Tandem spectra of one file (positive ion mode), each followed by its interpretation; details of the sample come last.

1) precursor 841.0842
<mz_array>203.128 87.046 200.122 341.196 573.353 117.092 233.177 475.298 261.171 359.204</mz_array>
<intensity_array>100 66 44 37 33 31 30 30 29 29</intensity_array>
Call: Formula: undetermined. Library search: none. Observed at 9.7 min.

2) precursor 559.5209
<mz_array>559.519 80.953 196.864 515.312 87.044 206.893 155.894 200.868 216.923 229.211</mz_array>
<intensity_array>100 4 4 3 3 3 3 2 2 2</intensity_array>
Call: Ion formula C34H68N2NaO2+; adduct and structure open. This ion alone may not settle the call. Observed at 9.8 min.

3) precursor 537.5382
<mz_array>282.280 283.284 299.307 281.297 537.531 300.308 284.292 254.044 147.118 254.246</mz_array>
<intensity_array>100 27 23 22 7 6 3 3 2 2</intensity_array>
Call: Candidate ion formulas, none certain: C34H69N2O2+ 0.10. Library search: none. Observed at 9.8 min.

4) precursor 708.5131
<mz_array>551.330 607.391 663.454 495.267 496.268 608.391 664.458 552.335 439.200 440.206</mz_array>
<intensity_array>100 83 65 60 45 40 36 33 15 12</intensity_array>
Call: Losses from the precursor: C2H7N to 663.454. Formula: undetermined. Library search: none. Observed at 9.9 min.

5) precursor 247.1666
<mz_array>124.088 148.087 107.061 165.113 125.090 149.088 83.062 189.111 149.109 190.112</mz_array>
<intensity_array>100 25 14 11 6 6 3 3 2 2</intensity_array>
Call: Ion formula probably C12H19N6+. Observed at 10.0 min.
Peak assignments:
- 107.061 = C6H7N2+
- 124.088 = C6H10N3+
- 148.087 = C8H10N3+
- 165.113 = C8H13N4+

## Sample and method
Acquired on: maxis
Preparation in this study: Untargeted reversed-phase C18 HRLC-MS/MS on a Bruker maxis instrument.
Medium: RPMI
Run type: medium control
Study: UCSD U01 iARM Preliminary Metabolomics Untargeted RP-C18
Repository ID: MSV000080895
